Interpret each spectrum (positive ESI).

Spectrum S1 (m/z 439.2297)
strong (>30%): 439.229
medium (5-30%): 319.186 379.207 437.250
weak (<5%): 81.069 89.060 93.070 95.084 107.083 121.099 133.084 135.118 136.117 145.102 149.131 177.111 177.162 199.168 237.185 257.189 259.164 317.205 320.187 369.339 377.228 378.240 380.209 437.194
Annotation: Likely formula C21H36O8 ([M+Na]+, ion C21H36NaO8+). (p = 0.97). RT = 5.7 min.
Assigned peaks: 81.069 = C6H9+; 89.060 = C4H9O2+; 93.070 = C7H9+; 95.084 = C7H11+; 133.084 = C6H13O3+; 145.102 = C11H13+; 149.131 = C11H17+; 177.111 = C8H17O4+; 177.162 = C13H21+; 199.168 = C12H23O2+; 237.185 = C15H25O2+; 257.189 = C18H25O+ (loss of C3H11NaO7); 259.164 = C15H24NaO2+ (loss of C6H12O6); 377.228 = C20H34NaO5+ (loss of CH2O3); 439.229 = C21H36NaO8+ (precursor)

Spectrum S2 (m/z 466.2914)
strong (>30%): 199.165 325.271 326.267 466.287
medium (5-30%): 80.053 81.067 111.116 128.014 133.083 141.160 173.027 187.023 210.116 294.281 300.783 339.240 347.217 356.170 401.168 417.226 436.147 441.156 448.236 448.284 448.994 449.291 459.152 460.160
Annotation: Best ion formula, uncertain: C22H45NO7P+. (p = 0.56). RT = 5.7 min.
Assigned peaks: 81.067 = C6H9+; 111.116 = C8H15+; 133.083 = C6H13O3+; 199.165 = C12H23O2+; 325.271 = C20H37O3+ (loss of C2H8NO4P); 326.267 = C19H36NO3+ (loss of C3H9O4P); 347.217 = C21H31O4+ (loss of CH14NO3P); 466.287 = C22H45NO7P+ (precursor)

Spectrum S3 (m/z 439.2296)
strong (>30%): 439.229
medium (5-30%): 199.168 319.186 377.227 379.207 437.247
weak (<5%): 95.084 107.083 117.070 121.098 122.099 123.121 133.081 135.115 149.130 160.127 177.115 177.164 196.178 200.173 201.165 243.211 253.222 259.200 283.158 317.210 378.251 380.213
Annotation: Likely formula C21H36O8 ([M+Na]+, ion C21H36NaO8+). Likely class: Carboxylic acids and derivatives. (p = 0.88). RT = 5.7 min.
Assigned peaks: 95.084 = C7H11+; 117.070 = C9H9+; 135.115 = C10H15+; 177.164 = C13H21+; 199.168 = C12H23O2+; 243.211 = C18H27+ (loss of C3H9NaO8); 259.200 = C16H28NaO+ (loss of C5H8O7); 317.210 = C20H29O3+ (loss of CH7NaO5); 377.227 = C20H34NaO5+ (loss of CH2O3); 439.229 = C21H36NaO8+ (precursor)
Possible structures for C21H36O8 [M+Na]+ (probability): [(2S,3S,4R)-2,3,4-triacetyloxytridecyl] acetate, CCCCCCCCCC(OC(C)=O)C(OC(C)=O)C(COC(C)=O)OC(C)=O (0.16); [7-acetyloxy-4,4-bis(3-acetyloxypropyl)heptyl] acetate, CC(=O)OCCCC(CCCOC(C)=O)(CCCOC(C)=O)CCCOC(C)=O (0.09); not listed (0.75)

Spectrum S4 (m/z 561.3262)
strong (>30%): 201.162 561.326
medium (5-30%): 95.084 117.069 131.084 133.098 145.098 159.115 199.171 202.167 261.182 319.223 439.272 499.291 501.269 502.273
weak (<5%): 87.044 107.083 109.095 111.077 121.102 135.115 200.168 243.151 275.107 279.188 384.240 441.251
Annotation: Best ion formula, uncertain: C26H50NaO11+. This scan alone may not settle the call. (p = 0.72). RT = 5.7 min.
Assigned peaks: 87.044 = C4H7O2+; 111.077 = C5H12NaO+; 117.069 = C9H9+; 131.084 = C10H11+; 159.115 = C12H15+; 201.162 = C15H21+; 243.151 = C11H24NaO4+; 279.188 = C15H28NaO3+; 319.223 = C18H32NaO3+; 561.326 = C26H50NaO11+ (precursor)
Possible structures for C26H50O11 [M+Na]+ (probability): CCCCCCCCCC(=O)OCCOCCOCCOCCOCCOCCOCCOCC(=O)O (0.29); not listed (0.71)

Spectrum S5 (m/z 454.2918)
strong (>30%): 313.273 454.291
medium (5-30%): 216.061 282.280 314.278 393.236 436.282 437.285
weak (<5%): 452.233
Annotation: A weak lead: LPE 16:0, C21H44NO7P, [M+H]+. (p = 0.61). RT = 5.8 min.
Assigned peaks: 216.061 = C5H15NO6P+; 282.280 = C18H36NO+ (loss of C3H9O6P); 313.273 = C19H37O3+ (loss of C2H8NO4P); 393.236 = C19H38O6P+ (loss of C2H7NO); 436.282 = C21H43NO6P+ (loss of H2O); 454.291 = C21H45NO7P+ (precursor)

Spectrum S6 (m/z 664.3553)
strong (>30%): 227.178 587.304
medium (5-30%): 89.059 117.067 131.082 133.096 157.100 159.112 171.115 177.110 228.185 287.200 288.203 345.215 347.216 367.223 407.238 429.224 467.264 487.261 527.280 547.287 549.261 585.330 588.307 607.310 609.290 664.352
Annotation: Best ion formula, uncertain: C31H54NO14+. Another ion of the same compound would help confirm this. (p = 0.69). RT = 5.8 min.
Assigned peaks: 89.059 = C4H9O2+; 131.082 = C10H11+; 157.100 = C12H13+; 171.115 = C13H15+; 177.110 = C8H17O4+; 227.178 = C17H23+; 287.200 = C19H27O2+; 345.215 = C25H29O+; 347.216 = C21H31O4+; 407.238 = C23H35O6+; 429.224 = C18H37O11+; 467.264 = C25H39O8+ (loss of C6H15NO6); 487.261 = C28H39O7+ (loss of C3H15NO7); 527.280 = C27H43O10+ (loss of C4H11NO4); 549.261 = C29H41O10+ (loss of C2H13NO4); 587.304 = C29H47O12+ (loss of C2H7NO2); 664.352 = C31H54NO14+ (precursor)

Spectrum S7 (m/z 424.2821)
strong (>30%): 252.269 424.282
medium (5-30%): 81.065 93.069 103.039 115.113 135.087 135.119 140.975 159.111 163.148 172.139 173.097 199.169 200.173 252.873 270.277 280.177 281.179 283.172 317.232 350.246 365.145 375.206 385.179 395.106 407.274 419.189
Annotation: Best ion formula, uncertain: C20H43NO6P+. This scan alone may not settle the call. RT = 5.7 min

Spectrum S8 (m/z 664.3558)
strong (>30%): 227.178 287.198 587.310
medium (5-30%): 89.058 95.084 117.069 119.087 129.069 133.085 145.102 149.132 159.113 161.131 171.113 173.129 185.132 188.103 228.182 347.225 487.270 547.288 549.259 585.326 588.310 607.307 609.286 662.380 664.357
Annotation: Best ion formula, uncertain: C31H54NO14+. Another ion of the same compound would help confirm this. (p = 0.65). RT = 5.8 min.
Assigned peaks: 89.058 = C4H9O2+; 95.084 = C7H11+; 117.069 = C9H9+; 129.069 = C10H9+; 133.085 = C6H13O3+; 145.102 = C11H13+; 149.132 = C11H17+; 159.113 = C12H15+; 161.131 = C12H17+; 173.129 = C13H17+; 185.132 = C14H17+; 227.178 = C17H23+; 287.198 = C19H27O2+; 549.259 = C29H41O10+ (loss of C2H13NO4); 585.326 = C30H49O11+ (loss of CH5NO3)

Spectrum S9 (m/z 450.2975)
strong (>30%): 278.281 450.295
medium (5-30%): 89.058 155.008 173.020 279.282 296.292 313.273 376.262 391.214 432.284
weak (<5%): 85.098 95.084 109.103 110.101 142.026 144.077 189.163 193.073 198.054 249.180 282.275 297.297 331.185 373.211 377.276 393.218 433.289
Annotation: A weak lead: LPE O-17:2, C22H44NO6P, [M+H]+. (p = 0.58). RT = 5.9 min.
Assigned peaks: 95.084 = C7H11+; 155.008 = C3H8O5P+; 173.020 = C3H10O6P+; 189.163 = C14H21+; 278.281 = C19H36N+ (loss of C3H9O6P); 282.275 = C18H36NO+ (loss of C4H9O5P); 296.292 = C19H38NO+ (loss of C3H7O5P); 313.273 = C19H37O3+ (loss of C3H8NO3P); 373.211 = C19H34O5P+ (loss of C3H11NO); 377.276 = C20H42O4P+ (loss of C2H3NO2); 432.284 = C22H43NO5P+ (loss of H2O); 450.295 = C22H45NO6P+ (precursor)

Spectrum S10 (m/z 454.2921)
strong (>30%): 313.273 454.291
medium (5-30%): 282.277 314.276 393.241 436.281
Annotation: A weak lead: LPE 16:0, C21H44NO7P, [M+H]+. (p = 0.62). RT = 5.8 min.
Assigned peaks: 282.277 = C18H36NO+ (loss of C3H9O6P); 313.273 = C19H37O3+ (loss of C2H8NO4P); 436.281 = C21H43NO6P+ (loss of H2O); 454.291 = C21H45NO7P+ (precursor)

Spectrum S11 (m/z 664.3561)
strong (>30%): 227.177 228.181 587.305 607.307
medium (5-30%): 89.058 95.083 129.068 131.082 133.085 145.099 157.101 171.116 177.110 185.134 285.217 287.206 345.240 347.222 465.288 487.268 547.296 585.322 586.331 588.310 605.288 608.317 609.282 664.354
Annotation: Best ion formula, uncertain: C31H54NO14+. Another ion of the same compound would help confirm this. (p = 0.75). RT = 5.8 min.
Assigned peaks: 89.058 = C4H9O2+; 95.083 = C7H11+; 129.068 = C10H9+; 133.085 = C6H13O3+; 145.099 = C11H13+; 157.101 = C12H13+; 171.116 = C13H15+; 177.110 = C8H17O4+; 227.177 = C17H23+; 285.217 = C20H29O+; 345.240 = C22H33O3+; 547.296 = C23H47O14+ (loss of C8H7N); 585.322 = C30H49O11+ (loss of CH5NO3); 587.305 = C29H47O12+ (loss of C2H7NO2); 608.317 = C28H50NO13+ (loss of C3H4O); 664.354 = C31H54NO14+ (precursor)

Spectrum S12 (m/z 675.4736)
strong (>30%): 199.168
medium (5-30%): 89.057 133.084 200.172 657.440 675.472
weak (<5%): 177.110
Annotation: Best ion formula, uncertain: C32H68NO13+. The selected precursor is its M+1 isotope peak. (p = 0.51). RT = 5.7 min

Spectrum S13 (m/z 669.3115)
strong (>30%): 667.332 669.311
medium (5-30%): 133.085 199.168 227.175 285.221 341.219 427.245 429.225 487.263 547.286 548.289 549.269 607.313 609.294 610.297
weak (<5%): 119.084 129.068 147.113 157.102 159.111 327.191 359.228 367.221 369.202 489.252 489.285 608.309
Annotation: Best ion formula, uncertain: C31H50NaO14+. RT = 5.8 min

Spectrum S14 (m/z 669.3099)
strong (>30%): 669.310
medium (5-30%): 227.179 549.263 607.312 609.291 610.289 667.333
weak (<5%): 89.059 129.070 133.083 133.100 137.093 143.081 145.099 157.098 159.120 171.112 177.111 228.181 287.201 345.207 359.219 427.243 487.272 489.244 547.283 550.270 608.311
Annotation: Best ion formula, uncertain: C31H50NaO14+. (p = 0.71). RT = 5.8 min.
Assigned peaks: 89.059 = C4H9O2+; 129.070 = C10H9+; 133.083 = C6H13O3+; 133.100 = C10H13+; 177.111 = C8H17O4+; 227.179 = C17H23+; 287.201 = C19H27O2+; 427.243 = C24H36NaO5+; 489.244 = C25H38NaO8+ (loss of C6H12O6); 609.291 = C31H45O12+ (loss of H5NaO2); 669.310 = C31H50NaO14+ (precursor)

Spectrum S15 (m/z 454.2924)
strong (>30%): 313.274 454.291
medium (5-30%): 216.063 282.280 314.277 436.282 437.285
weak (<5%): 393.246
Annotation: A weak lead: LPE 16:0, C21H44NO7P, [M+H]+. (p = 0.61). RT = 5.8 min.
Assigned peaks: 313.274 = C19H37O3+ (loss of C2H8NO4P); 436.282 = C21H43NO6P+ (loss of H2O); 454.291 = C21H45NO7P+ (precursor)

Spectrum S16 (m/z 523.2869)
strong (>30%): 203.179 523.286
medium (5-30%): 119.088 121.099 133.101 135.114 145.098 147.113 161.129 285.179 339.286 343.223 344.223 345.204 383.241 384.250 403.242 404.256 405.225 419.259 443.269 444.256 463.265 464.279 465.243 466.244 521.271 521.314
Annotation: Likely formula C26H44O9 ([M+Na]+, ion C26H44NaO9+). (p = 0.79). RT = 5.8 min.
Assigned peaks: 133.101 = C10H13+; 203.179 = C15H23+; 343.223 = C20H32NaO3+ (loss of C6H12O6); 345.204 = C19H30NaO4+ (loss of C7H14O5); 383.241 = C21H35O6+ (loss of C5H9NaO3); 443.269 = C25H40NaO5+ (loss of CH4O4); 523.286 = C26H44NaO9+ (precursor)

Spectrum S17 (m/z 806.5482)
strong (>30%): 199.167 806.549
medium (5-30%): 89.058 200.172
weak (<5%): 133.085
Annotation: Tentatively CCCCCCCCCC(=O)OCCOCCOCCOCCOCCOCCOCCOCCOCCOCCOCCOCCOCCOCCO (C38H76O16, [M+NH4]+). Likely class: Fatty Acyls. This scan alone may not settle the call. (p = 0.68). RT = 5.7 min.
Assigned peaks: 89.058 = C4H9O2+; 133.085 = C6H13O3+; 199.167 = C12H23O2+; 806.549 = C38H80NO16+ (precursor)
Possible structures for C38H76O16 [M+NH4]+ (probability): CCCCCCCCCC(=O)OCCOCCOCCOCCOCCOCCOCCOCCOCCOCCOCCOCCOCCOCCO (0.68); not listed (0.32)

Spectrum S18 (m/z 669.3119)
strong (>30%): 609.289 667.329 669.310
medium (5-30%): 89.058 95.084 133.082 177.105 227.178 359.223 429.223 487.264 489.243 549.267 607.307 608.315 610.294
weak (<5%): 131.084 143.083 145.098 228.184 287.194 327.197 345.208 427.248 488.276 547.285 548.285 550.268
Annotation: Best ion formula, uncertain: C31H50NaO14+. (p = 0.71). RT = 5.8 min.
Assigned peaks: 89.058 = C4H9O2+; 131.084 = C10H11+; 227.178 = C17H23+; 287.194 = C17H28NaO2+; 327.197 = C14H31O8+; 427.248 = C19H39O10+; 429.223 = C23H34NaO6+; 489.243 = C25H38NaO8+ (loss of C6H12O6); 607.307 = C30H48NaO11+ (loss of CH2O3); 669.310 = C31H50NaO14+ (precursor)

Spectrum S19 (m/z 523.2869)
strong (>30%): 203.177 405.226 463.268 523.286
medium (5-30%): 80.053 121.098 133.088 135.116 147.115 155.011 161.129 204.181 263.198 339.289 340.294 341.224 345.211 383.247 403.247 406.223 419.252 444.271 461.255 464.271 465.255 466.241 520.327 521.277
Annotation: Best ion formula, uncertain: C26H44NaO9+. This scan alone may not settle the call. (p = 0.75). RT = 5.8 min.
Assigned peaks: 135.116 = C10H15+; 339.289 = C21H39O3+ (loss of C5H5NaO6); 403.247 = C24H35O5+ (loss of C2H9NaO4); 405.226 = C23H33O6+ (loss of C3H11NaO3); 523.286 = C26H44NaO9+ (precursor)

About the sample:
Species: Homo sapiens
Instrument: maXis impact HD
Study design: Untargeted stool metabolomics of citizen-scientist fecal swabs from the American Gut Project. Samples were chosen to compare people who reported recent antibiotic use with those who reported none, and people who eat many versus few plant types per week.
This injection: method: reverse-phase C18 LC-MS, maXis Impact HD qTOF; material: stool (fecal swab); extract: 90% ethanol-water
Project: American Gut Phase 1 - Metabolomics
